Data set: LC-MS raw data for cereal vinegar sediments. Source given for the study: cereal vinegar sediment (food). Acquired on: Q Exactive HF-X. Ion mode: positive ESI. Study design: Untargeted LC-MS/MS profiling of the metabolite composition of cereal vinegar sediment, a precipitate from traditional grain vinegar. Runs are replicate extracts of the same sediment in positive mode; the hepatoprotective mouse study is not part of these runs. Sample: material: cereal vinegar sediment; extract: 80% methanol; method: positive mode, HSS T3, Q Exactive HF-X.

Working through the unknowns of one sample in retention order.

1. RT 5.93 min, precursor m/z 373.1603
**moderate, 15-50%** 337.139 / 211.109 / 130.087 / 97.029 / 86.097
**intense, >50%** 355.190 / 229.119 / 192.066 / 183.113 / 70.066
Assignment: Ion formula probably C16H25N2O8+. (p = 0.80).
Peak assignments: 229.119: C10H17N2O4+ | 211.109: C10H15N2O3+ | 192.066: C10H10NO3+ | 183.113: C9H15N2O2+ | 130.087: C6H12NO2+ | 97.029: C5H5O2+ | 86.097: C5H12N+ | 70.066: C4H8N+

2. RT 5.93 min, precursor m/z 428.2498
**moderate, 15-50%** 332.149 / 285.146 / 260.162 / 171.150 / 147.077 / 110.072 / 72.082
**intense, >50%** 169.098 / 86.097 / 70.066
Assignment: Ion C19H34N5O6+, likely [M+H]+ of C19H33N5O6; structure open. (p = 0.82).
Peak assignments: 332.149: C16H20N4O4+• | 285.146: C13H21N2O5+ | 260.162: C11H22N3O4+ | 171.150: C9H19N2O+ | 169.098: C8H13N2O2+ | 147.077: C5H11N2O3+ | 110.072: C5H8N3+ | 86.097: C5H12N+ | 72.082: C4H10N+ | 70.066: C4H8N+

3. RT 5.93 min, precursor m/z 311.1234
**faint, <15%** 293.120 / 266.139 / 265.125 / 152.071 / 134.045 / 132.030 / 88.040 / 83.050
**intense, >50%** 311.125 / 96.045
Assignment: Ion formula probably C14H19N2O6+. This spectrum alone may not be enough to confirm it. (p = 0.62).
Peak assignments: 311.125: precursor | 152.071: C8H10NO2+ | 134.045: C4H8NO4+ | 132.030: C4H6NO4+ | 96.045: C5H6NO+ | 88.040: C3H6NO2+ | 83.050: C5H7O+

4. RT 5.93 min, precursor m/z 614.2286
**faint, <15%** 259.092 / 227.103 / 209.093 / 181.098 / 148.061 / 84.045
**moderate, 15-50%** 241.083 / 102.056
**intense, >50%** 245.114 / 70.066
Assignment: Small ions: 148.061 C5H10NO4+, 102.056 C4H8NO2+, 84.045 C4H6NO+, 70.066 C4H8N+. No formula scored well. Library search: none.

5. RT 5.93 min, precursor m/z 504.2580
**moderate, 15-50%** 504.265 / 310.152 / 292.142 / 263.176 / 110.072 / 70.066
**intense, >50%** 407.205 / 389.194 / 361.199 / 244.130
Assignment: Ion formula probably C23H34N7O6+. Another ion of the same compound would help confirm this. (p = 0.52).
Peak assignments: 407.205: C18H27N6O5+ (loss of C5H7NO) | 389.194: C18H25N6O4+ | 361.199: C17H25N6O3+ | 310.152: C13H20N5O4+ | 292.142: C13H18N5O3+ | 263.176: C15H23N2O2+ | 244.130: C10H18N3O4+ | 110.072: C5H8N3+ | 70.066: C4H8N+

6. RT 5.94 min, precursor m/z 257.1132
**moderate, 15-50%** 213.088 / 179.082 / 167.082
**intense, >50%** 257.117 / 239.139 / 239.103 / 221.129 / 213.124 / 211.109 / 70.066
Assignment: Ion formula probably C11H17N2O5+. May be an in-source fragment. (p = 0.82).
Peak assignments: 257.117: precursor | 239.103: C11H15N2O4+ (loss of H2O) | 213.124: C10H17N2O3+ (loss of CO2) | 213.088: C9H13N2O4+ (loss of C2H4O) | 211.109: C10H15N2O3+ (loss of CH2O2) | 179.082: C9H11N2O2+ (loss of C2H6O3) | 167.082: C8H11N2O2+ (loss of C3H6O3) | 70.066: C4H8N+

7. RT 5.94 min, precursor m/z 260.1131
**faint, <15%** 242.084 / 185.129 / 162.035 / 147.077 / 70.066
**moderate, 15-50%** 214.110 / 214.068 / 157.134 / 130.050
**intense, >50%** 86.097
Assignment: Ion C11H18NO6+, likely [M+H]+ of C11H17NO6; structure open.

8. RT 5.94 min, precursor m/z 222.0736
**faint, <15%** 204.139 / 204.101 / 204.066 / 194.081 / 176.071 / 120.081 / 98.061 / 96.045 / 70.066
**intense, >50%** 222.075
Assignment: Composition C9H13NNaO4+; not identified further. Another ion of the same compound would help confirm this.

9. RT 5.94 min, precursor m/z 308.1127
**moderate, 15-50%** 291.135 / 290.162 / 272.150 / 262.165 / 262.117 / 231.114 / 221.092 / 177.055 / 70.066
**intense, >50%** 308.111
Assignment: No formula scored well. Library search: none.

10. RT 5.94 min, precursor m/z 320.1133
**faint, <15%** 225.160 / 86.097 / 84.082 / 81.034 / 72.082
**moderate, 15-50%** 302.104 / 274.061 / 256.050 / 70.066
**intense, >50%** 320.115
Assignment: Ion formula probably C16H18NO6+. (p = 0.52).
Peak assignments: 320.115: precursor | 302.104: C16H16NO5+ (loss of H2O) | 86.097: C5H12N+ | 84.082: C5H10N+ | 81.034: C5H5O+ | 72.082: C4H10N+ | 70.066: C4H8N+

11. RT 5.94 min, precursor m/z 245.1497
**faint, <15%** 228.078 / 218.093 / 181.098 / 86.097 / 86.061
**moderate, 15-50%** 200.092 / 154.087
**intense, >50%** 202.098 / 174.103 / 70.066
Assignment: Ion formula probably C11H21N2O4+. (p = 0.86).
Peak assignments: 200.092: C9H14NO4+ (loss of C2H7N) | 181.098: C9H13N2O2+ (loss of C2H8O2) | 154.087: C8H12NO2+ (loss of C3H9NO2) | 86.097: C5H12N+ | 86.061: C4H8NO+ | 70.066: C4H8N+

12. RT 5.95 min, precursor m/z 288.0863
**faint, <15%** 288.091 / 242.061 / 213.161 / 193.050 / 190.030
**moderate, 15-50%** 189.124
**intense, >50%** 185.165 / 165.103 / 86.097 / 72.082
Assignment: Ion formula probably C15H14NO5+. Another ion of the same compound would help confirm this. Much of the strong signal is not assigned to this ion.

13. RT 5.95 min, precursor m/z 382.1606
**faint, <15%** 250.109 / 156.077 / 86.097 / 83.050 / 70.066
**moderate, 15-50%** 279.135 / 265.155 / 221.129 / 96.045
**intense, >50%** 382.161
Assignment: Formula candidates: C17H24N3O7+ 0.86. Top candidate: [M+H]+ of C17H23N3O7. Under C17H24N3O7+: main product ions: 279.135 C14H19N2O4+, 265.155 C14H21N2O3+, 250.109 C13H16NO4+, 221.129 C12H17N2O2+, 156.077 C6H10N3O2+, 96.045 C5H6NO+, 86.097 C5H12N+, 83.050 C5H7O+, 70.066 C4H8N+. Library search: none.

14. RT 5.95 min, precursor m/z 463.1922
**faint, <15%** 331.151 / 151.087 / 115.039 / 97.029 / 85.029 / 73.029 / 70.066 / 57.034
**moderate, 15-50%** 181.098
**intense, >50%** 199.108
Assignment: Ion formula probably C19H31N2O11+. (p = 0.72).
Peak assignments: 331.151: C14H23N2O7+ | 199.108: C9H15N2O3+ | 181.098: C9H13N2O2+ | 151.087: C8H11N2O+ | 115.039: C5H7O3+ | 97.029: C5H5O2+ | 85.029: C4H5O2+ | 73.029: C3H5O2+ | 70.066: C4H8N+ | 57.034: C3H5O+

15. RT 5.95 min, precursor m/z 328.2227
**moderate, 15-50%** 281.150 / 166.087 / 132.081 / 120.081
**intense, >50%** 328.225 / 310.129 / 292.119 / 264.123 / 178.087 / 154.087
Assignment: Small ions: 154.087 C8H12NO2+, 120.081 C8H10N+. No formula scored well. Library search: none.

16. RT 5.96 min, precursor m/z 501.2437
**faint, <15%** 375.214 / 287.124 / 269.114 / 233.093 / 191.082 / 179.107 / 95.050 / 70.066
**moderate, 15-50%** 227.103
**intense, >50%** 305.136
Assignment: Formula candidates: C23H37N2O10+ 0.63. Under C23H37N2O10+: main product ions: 375.214 C17H31N2O7+, 305.136 C12H21N2O7+, 287.124 C12H19N2O6+, 269.114 C12H17N2O5+, 233.093 C12H13N2O3+, 227.103 C10H15N2O4+, 191.082 C10H11N2O2+, 179.107 C11H15O2+, 95.050 C6H7O+, 70.066 C4H8N+. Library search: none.

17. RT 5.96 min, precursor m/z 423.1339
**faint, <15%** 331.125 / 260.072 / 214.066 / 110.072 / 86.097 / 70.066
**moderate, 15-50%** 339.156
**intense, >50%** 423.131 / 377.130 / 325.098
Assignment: Precursor loses CH2O2 to 377.130. Small ions: 110.072 C5H8N3+, 86.097 C5H12N+, 70.066 C4H8N+. Formula candidates: C18H23N4O6S+ 0.12. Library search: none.

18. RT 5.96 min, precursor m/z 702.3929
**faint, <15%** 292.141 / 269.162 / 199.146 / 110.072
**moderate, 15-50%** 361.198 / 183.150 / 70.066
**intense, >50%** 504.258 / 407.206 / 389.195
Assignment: Small ions: 110.072 C5H8N3+. No formula scored well. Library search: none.

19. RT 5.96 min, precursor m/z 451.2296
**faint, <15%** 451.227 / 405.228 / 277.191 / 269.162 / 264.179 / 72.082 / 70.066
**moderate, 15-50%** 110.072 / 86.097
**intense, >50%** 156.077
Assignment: Ion formula probably C20H31N6O6+. Class: Polypeptides. (p = 0.83).
Peak assignments: 451.227: precursor | 269.162: C12H21N4O3+ | 156.077: C6H10N3O2+ | 110.072: C5H8N3+ | 86.097: C5H12N+ | 70.066: C4H8N+

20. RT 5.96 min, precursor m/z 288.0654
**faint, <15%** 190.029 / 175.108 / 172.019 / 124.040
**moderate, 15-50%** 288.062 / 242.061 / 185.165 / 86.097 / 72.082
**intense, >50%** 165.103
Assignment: Precursor loses CH2O2 to 242.061. Small ions: 165.103 C9H13N2O+, 124.040 C6H6NO2+, 86.097 C5H12N+. No formula scored well. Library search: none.

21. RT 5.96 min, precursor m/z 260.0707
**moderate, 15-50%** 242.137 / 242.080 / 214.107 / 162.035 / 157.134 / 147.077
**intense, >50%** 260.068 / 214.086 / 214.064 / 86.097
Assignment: Small ions: 147.077 C5H11N2O3+, 86.097 C5H12N+. No formula scored well. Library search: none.

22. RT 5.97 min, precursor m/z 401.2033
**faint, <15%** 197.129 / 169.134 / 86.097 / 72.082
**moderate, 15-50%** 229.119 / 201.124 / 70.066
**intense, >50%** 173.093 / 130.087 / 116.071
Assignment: Ion formula probably C17H29N4O7+. (p = 0.70).
Peak assignments: 229.119: C10H17N2O4+ | 201.124: C9H17N2O3+ | 197.129: C10H17N2O2+ | 173.093: C7H13N2O3+ | 169.134: C9H17N2O+ | 130.087: C6H12NO2+ | 116.071: C5H10NO2+ | 86.097: C5H12N+ | 72.082: C4H10N+ | 70.066: C4H8N+

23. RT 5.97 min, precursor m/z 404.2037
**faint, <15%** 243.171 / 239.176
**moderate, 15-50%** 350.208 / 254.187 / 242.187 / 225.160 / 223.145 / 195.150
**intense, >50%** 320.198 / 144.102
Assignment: Small ions: 144.102 C7H14NO2+. No formula scored well. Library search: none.

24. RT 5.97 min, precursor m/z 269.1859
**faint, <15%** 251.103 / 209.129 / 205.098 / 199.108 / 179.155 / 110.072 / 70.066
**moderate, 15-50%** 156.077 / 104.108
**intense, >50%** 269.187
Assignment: Small ions: 104.108 C5H14NO+, 70.066 C4H8N+. No formula scored well. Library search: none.

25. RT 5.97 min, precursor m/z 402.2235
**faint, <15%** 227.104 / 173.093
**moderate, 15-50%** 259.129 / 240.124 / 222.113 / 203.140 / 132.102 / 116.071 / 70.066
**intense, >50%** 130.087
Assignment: Small ions: 173.093 C7H13N2O3+, 132.102 C6H14NO2+, 130.087 C6H12NO2+, 116.071 C5H10NO2+. Formula candidates: C18H32N3O7+ 0.33. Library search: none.

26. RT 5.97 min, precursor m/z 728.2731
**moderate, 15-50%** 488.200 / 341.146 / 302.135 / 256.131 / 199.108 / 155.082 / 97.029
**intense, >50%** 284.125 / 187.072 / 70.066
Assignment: Small ions: 155.082 C7H11N2O2+, 97.029 C5H5O2+, 70.066 C4H8N+. No formula scored well. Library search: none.

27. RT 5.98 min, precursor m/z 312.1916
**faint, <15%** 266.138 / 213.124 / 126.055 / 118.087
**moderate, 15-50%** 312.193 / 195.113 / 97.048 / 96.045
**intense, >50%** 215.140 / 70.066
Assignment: Tentatively Pro-Pro-Val, CC(C)C(NC(=O)C1CCCN1C(=O)C1CCCN1)C(=O)O or a related isomer (C15H25N3O4, [M+H]+). Class: Polypeptides. (p = 0.52).
Candidates for C15H25N3O4 [M+H]+, with the chance of each: Pro-Pro-Val, CC(C)C(NC(=O)C1CCCN1C(=O)C1CCCN1)C(=O)O, p=37% | none of these, p=63%
Peak assignments: 312.193: precursor | 215.140: C10H19N2O3+ (loss of C5H7NO) | 213.124: C10H17N2O3+ (loss of C5H9NO) | 195.113: C10H15N2O2+ | 126.055: C6H8NO2+ | 118.087: C5H12NO2+ | 96.045: C5H6NO+ | 70.066: C4H8N+

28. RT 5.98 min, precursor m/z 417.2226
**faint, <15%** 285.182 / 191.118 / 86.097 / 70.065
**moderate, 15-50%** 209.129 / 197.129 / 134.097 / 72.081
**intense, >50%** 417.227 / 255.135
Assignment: Precursor loses C5H8O4 to 285.182. Formula candidates: C19H33N2O8+ 0.73. Under C19H33N2O8+: fragment formulas: 285.182 C14H25N2O4+, 255.135 C12H19N2O4+, 209.129 C11H17N2O2+, 197.129 C10H17N2O2+, 191.118 C11H15N2O+, 134.097 C9H12N+, 86.097 C5H12N+, 72.081 C4H10N+, 70.065 C4H8N+. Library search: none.

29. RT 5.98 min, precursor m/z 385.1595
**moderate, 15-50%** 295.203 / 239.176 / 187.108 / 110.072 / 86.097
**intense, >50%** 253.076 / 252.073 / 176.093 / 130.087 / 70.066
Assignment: Small ions: 130.087 C6H12NO2+, 110.072 C5H8N3+, 86.097 C5H12N+. No formula scored well. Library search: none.

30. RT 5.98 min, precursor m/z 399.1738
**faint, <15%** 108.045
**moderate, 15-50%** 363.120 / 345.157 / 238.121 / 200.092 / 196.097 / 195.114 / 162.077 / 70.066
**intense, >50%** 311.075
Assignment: Small ions: 162.077 C6H12NO4+, 108.045 C6H6NO+. No formula scored well. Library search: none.

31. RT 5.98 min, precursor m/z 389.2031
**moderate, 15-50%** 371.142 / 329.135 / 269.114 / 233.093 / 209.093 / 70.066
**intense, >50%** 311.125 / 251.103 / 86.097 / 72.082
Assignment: Small ions: 86.097 C5H12N+, 72.082 C4H10N+. No formula scored well. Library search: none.

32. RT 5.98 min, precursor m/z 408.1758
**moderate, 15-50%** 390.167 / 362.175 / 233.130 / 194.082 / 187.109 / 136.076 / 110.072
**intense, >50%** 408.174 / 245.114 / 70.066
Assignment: Precursor loses H2O to 390.167. Small ions: 136.076 C8H10NO+, 110.072 C5H8N3+. No formula scored well. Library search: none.

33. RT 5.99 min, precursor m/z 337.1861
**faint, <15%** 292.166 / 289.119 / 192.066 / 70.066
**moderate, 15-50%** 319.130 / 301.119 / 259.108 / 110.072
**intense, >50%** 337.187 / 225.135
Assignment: Precursor loses CH3NO to 292.166. Formula candidates: C16H25N4O4+ 0.82. Top candidate: [M+H]+ of C16H24N4O4. Under C16H25N4O4+: assigned ions: 259.108 C14H15N2O3+, 225.135 C10H17N4O2+, 192.066 C10H10NO3+, 110.072 C5H8N3+, 70.066 C4H8N+. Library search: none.

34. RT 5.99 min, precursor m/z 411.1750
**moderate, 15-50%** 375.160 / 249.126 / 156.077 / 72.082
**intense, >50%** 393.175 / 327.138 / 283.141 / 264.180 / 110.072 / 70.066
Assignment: Small ions: 156.077 C6H10N3O2+, 110.072 C5H8N3+, 72.082 C4H10N+, 70.066 C4H8N+. No formula scored well. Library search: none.
